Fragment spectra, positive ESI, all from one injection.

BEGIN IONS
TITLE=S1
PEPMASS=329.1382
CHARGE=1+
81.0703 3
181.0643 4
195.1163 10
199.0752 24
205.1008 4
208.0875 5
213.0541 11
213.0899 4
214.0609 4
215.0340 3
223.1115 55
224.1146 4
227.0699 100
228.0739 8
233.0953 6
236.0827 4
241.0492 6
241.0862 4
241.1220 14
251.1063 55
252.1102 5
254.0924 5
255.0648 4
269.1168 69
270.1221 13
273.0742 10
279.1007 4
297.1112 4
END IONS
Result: No confident formula. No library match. tR 4.9 min.

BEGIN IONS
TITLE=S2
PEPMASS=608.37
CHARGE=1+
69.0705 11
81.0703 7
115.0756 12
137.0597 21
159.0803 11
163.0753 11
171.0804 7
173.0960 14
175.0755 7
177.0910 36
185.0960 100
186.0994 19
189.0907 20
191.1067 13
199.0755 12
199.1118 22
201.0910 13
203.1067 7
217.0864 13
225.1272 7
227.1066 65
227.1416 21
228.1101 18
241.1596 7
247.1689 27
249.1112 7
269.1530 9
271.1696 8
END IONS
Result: Small ions: 81.0703 C6H9+, 69.0705 C5H9+. No confident formula. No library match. tR 4.9 min.

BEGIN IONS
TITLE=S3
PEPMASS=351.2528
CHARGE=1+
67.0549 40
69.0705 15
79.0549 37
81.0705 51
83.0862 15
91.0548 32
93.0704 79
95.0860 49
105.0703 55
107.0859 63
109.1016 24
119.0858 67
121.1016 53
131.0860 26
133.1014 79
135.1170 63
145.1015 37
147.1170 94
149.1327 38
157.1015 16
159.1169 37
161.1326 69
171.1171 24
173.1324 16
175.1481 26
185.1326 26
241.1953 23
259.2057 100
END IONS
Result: Small ions: 173.1324 C13H17+, 161.1326 C12H17+, 159.1169 C12H15+, 149.1327 C11H17+, 147.1170 C11H15+, 145.1015 C11H13+, 135.1170 C10H15+, 133.1014 C10H13+, 131.0860 C10H11+, 119.0858 C9H11+, 109.1016 C8H13+, 107.0859 C8H11+, 105.0703 C8H9+, 95.0860 C7H11+, 93.0704 C7H9+, 91.0548 C7H7+, 83.0862 C6H11+, 81.0705 C6H9+, 79.0549 C6H7+, 69.0705 C5H9+, 67.0549 C5H7+. Often a marker: 91.0548 (benzyl or tropylium); isomers are possible. No confident formula. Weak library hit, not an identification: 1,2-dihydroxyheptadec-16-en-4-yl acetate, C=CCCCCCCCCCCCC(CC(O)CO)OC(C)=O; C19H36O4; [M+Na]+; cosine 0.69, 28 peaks. tR 5.0 min.

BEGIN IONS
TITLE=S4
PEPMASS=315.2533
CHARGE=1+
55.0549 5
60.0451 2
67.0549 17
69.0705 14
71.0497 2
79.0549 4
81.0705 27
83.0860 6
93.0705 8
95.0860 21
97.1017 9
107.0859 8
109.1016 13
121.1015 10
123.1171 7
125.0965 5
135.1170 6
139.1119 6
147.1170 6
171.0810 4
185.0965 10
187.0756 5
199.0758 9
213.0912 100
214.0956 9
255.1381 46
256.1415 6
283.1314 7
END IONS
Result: Small ions: 123.1171 C9H15+, 109.1016 C8H13+, 107.0859 C8H11+, 97.1017 C7H13+, 95.0860 C7H11+, 93.0705 C7H9+, 83.0860 C6H11+, 81.0705 C6H9+, 69.0705 C5H9+, 67.0549 C5H7+, 55.0549 C4H7+. No confident formula. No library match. tR 5.0 min.

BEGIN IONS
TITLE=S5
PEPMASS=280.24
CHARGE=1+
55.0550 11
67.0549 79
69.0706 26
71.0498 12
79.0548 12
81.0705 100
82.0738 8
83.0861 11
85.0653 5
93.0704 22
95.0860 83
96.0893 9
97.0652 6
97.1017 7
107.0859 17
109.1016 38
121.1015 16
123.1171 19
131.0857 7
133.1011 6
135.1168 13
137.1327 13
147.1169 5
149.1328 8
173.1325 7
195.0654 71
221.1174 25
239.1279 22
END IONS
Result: Small ions: 149.1328 C11H17+, 147.1169 C11H15+, 137.1327 C10H17+, 135.1168 C10H15+, 133.1011 C10H13+, 123.1171 C9H15+, 109.1016 C8H13+, 107.0859 C8H11+, 97.1017 C7H13+, 95.0860 C7H11+, 93.0704 C7H9+, 85.0653 C5H9O+, 83.0861 C6H11+, 81.0705 C6H9+, 79.0548 C6H7+, 71.0498 C4H7O+, 69.0706 C5H9+, 67.0549 C5H7+, 55.0550 C4H7+. No confident formula. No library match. tR 5.0 min.

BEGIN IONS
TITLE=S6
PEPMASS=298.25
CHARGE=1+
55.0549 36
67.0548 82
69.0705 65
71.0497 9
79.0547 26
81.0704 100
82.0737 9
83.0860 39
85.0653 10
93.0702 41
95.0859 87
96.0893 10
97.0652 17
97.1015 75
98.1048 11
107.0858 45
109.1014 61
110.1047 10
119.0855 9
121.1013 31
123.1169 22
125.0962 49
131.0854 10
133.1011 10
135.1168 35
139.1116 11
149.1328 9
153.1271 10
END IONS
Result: Small ions: 149.1328 C11H17+, 135.1168 C10H15+, 133.1011 C10H13+, 123.1169 C9H15+, 119.0855 C9H11+, 109.1014 C8H13+, 107.0858 C8H11+, 97.1015 C7H13+, 95.0859 C7H11+, 93.0702 C7H9+, 85.0653 C5H9O+, 83.0860 C6H11+, 81.0704 C6H9+, 79.0547 C6H7+, 71.0497 C4H7O+, 69.0705 C5H9+, 67.0548 C5H7+, 55.0549 C4H7+. No confident formula. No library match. tR 5.0 min.

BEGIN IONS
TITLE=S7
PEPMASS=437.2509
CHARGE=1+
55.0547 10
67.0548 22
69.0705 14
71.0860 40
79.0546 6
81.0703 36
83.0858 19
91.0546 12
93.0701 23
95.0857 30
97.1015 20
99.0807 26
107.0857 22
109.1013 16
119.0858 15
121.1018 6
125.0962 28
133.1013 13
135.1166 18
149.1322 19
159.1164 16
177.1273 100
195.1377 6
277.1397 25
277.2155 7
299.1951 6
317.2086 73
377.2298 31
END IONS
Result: Small ions: 149.1322 C11H17+, 135.1166 C10H15+, 133.1013 C10H13+, 119.0858 C9H11+, 109.1013 C8H13+, 107.0857 C8H11+, 97.1015 C7H13+, 95.0857 C7H11+, 93.0701 C7H9+, 91.0546 C7H7+, 83.0858 C6H11+, 81.0703 C6H9+, 79.0546 C6H7+, 71.0860 C5H11+, 69.0705 C5H9+, 67.0548 C5H7+, 55.0547 C4H7+. No confident formula. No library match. tR 5.0 min.

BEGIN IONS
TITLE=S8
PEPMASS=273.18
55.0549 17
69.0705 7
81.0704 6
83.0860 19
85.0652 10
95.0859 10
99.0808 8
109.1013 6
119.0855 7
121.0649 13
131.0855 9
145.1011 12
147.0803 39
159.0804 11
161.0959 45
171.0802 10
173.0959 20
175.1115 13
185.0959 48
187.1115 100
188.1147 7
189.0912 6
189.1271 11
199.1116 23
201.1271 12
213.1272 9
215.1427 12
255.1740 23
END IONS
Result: Small ions: 109.1013 C8H13+, 95.0859 C7H11+, 83.0860 C6H11+, 81.0704 C6H9+, 69.0705 C5H9+, 55.0549 C4H7+. No confident formula. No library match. tR 5.0 min.

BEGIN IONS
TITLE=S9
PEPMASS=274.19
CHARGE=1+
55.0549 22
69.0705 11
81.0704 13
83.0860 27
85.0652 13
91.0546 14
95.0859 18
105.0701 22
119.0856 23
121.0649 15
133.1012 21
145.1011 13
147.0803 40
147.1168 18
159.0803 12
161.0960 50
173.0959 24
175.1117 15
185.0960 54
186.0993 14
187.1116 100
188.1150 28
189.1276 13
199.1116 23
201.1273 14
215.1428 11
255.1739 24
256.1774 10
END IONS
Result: Small ions: 147.1168 C11H15+, 145.1011 C11H13+, 133.1012 C10H13+, 119.0856 C9H11+, 105.0701 C8H9+, 95.0859 C7H11+, 91.0546 C7H7+, 83.0860 C6H11+, 81.0704 C6H9+, 69.0705 C5H9+, 55.0549 C4H7+. No confident formula. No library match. tR 5.0 min.

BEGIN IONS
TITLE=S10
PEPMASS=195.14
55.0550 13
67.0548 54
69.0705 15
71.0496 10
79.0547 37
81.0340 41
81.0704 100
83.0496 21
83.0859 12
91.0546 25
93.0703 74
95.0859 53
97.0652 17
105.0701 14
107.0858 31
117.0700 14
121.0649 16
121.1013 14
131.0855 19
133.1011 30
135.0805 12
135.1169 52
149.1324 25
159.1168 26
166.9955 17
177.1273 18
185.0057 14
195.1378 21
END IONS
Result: Small ions: 107.0858 C8H11+, 105.0701 C8H9+, 95.0859 C7H11+, 93.0703 C7H9+, 91.0546 C7H7+, 83.0859 C6H11+, 83.0496 C5H7O+, 81.0704 C6H9+, 81.0340 C5H5O+, 79.0547 C6H7+, 71.0496 C4H7O+, 69.0705 C5H9+, 67.0548 C5H7+, 55.0550 C4H7+. Often a marker: 91.0546 (benzyl or tropylium); isomers are possible. No confident formula. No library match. tR 5.0 min.

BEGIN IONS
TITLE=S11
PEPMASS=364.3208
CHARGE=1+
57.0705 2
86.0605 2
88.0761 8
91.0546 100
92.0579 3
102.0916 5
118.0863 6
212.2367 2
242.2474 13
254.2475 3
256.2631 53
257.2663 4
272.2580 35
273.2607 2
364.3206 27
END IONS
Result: Small ions: 118.0863 C5H12NO2+, 91.0546 C7H7+, 88.0761 C4H10NO+. Often a marker: 91.0546 (benzyl or tropylium); isomers are possible. No confident formula. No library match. tR 5.0 min.

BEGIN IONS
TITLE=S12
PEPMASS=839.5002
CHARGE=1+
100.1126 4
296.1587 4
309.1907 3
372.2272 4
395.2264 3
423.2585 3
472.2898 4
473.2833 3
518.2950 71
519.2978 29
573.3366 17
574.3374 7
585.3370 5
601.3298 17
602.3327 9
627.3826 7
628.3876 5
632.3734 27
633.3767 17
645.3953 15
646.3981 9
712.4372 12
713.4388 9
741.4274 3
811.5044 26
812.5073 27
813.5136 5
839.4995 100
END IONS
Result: Small ions: 100.1126 C6H14N+. No confident formula. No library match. tR 5.0 min.

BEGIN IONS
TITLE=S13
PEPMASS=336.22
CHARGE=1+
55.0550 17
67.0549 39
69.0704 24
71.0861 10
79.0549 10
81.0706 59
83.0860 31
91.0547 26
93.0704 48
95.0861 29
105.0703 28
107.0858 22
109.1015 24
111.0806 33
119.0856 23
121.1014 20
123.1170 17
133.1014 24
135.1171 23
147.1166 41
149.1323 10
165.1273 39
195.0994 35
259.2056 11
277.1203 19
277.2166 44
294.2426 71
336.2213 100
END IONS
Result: Small ions: 149.1323 C11H17+, 147.1166 C11H15+, 135.1171 C10H15+, 133.1014 C10H13+, 123.1170 C9H15+, 119.0856 C9H11+, 109.1015 C8H13+, 107.0858 C8H11+, 105.0703 C8H9+, 95.0861 C7H11+, 93.0704 C7H9+, 91.0547 C7H7+, 83.0860 C6H11+, 81.0706 C6H9+, 79.0549 C6H7+, 71.0861 C5H11+, 69.0704 C5H9+, 67.0549 C5H7+, 55.0550 C4H7+. Often a marker: 91.0547 (benzyl or tropylium); isomers are possible. No confident formula. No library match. tR 5.0 min.

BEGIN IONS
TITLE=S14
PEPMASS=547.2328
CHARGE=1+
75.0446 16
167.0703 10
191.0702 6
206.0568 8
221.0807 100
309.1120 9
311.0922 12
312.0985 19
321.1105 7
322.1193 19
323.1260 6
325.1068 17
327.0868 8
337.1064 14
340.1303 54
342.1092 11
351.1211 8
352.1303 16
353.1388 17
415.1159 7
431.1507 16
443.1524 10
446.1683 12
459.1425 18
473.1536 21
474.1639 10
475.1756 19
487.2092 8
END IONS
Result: Small ions: 75.0446 C3H7O2+. No confident formula. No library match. tR 5.0 min.

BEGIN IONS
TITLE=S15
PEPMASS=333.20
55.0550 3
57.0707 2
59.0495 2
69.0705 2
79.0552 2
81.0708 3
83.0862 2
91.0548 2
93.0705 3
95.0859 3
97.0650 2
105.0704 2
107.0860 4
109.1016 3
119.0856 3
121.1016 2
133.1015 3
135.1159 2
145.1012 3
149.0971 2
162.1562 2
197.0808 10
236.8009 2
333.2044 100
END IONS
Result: Small ions: 149.0971 C10H13O+, 145.1012 C11H13+, 133.1015 C10H13+, 119.0856 C9H11+, 109.1016 C8H13+, 107.0860 C8H11+, 105.0704 C8H9+, 95.0859 C7H11+, 93.0705 C7H9+, 91.0548 C7H7+, 83.0862 C6H11+, 81.0708 C6H9+, 79.0552 C6H7+, 69.0705 C5H9+, 59.0495 C3H7O+, 57.0707 C4H9+, 55.0550 C4H7+. Often a marker: 91.0548 (benzyl or tropylium); isomers are possible. No confident formula. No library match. tR 5.1 min.

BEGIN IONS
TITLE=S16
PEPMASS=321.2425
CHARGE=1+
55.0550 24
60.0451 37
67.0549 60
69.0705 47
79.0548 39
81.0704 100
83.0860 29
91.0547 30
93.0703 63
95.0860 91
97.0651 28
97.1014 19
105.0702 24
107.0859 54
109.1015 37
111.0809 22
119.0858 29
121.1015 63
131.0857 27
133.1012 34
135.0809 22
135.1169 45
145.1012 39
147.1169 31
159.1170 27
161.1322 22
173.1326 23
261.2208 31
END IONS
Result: Small ions: 173.1326 C13H17+, 161.1322 C12H17+, 159.1170 C12H15+, 147.1169 C11H15+, 145.1012 C11H13+, 135.1169 C10H15+, 133.1012 C10H13+, 131.0857 C10H11+, 119.0858 C9H11+, 109.1015 C8H13+, 107.0859 C8H11+, 105.0702 C8H9+, 97.1014 C7H13+, 95.0860 C7H11+, 93.0703 C7H9+, 91.0547 C7H7+, 83.0860 C6H11+, 81.0704 C6H9+, 79.0548 C6H7+, 69.0705 C5H9+, 67.0549 C5H7+, 60.0451 C2H6NO+, 55.0550 C4H7+. Often a marker: 91.0547 (benzyl or tropylium); isomers are possible. No confident formula. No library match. tR 5.1 min.

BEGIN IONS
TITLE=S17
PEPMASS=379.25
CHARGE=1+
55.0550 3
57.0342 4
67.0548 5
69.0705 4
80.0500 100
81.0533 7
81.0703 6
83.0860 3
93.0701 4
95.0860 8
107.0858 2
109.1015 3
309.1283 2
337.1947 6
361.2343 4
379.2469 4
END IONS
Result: Small ions: 95.0860 C7H11+, 81.0703 C6H9+, 80.0500 C5H6N+. No confident formula. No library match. tR 5.1 min.

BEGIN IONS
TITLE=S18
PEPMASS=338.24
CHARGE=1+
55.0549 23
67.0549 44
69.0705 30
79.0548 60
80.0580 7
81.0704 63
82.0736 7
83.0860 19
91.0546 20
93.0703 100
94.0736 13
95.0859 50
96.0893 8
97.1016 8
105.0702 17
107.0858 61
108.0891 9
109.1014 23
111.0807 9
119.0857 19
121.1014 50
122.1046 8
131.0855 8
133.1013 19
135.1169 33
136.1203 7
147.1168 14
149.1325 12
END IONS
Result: Best ion formula, uncertain: C20H33O4+. The selected precursor is its M+1 isotope peak. (p = 0.88). tR 5.1 min.

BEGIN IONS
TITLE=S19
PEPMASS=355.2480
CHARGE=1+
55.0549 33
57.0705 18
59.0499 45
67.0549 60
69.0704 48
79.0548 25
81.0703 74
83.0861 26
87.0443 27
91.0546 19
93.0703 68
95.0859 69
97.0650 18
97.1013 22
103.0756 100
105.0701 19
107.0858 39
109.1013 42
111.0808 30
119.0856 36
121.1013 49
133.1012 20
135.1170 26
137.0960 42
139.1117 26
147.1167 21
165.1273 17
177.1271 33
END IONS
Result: Small ions: 147.1167 C11H15+, 135.1170 C10H15+, 133.1012 C10H13+, 119.0856 C9H11+, 109.1013 C8H13+, 107.0858 C8H11+, 105.0701 C8H9+, 97.1013 C7H13+, 95.0859 C7H11+, 93.0703 C7H9+, 91.0546 C7H7+, 87.0443 C4H7O2+, 83.0861 C6H11+, 81.0703 C6H9+, 79.0548 C6H7+, 69.0704 C5H9+, 67.0549 C5H7+, 59.0499 C3H7O+, 57.0705 C4H9+, 55.0549 C4H7+. Often a marker: 91.0546 (benzyl or tropylium); isomers are possible. No confident formula. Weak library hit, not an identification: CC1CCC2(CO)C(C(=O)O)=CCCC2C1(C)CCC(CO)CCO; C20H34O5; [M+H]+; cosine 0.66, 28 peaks. tR 5.1 min.

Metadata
Source: Euphorbiaceae
Mass spectrometer: Q-Exactive Plus
Study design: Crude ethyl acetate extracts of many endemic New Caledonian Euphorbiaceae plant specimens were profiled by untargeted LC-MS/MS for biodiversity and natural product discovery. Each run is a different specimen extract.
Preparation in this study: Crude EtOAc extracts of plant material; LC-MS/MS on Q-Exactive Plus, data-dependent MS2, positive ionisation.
Sample metadata: extract: ethyl acetate; material: plant crude extract; method: Q-Exactive Plus, ddMS2, positive mode; setting: New Caledonia
Project: New Caledonian Euphorbiaceae part2
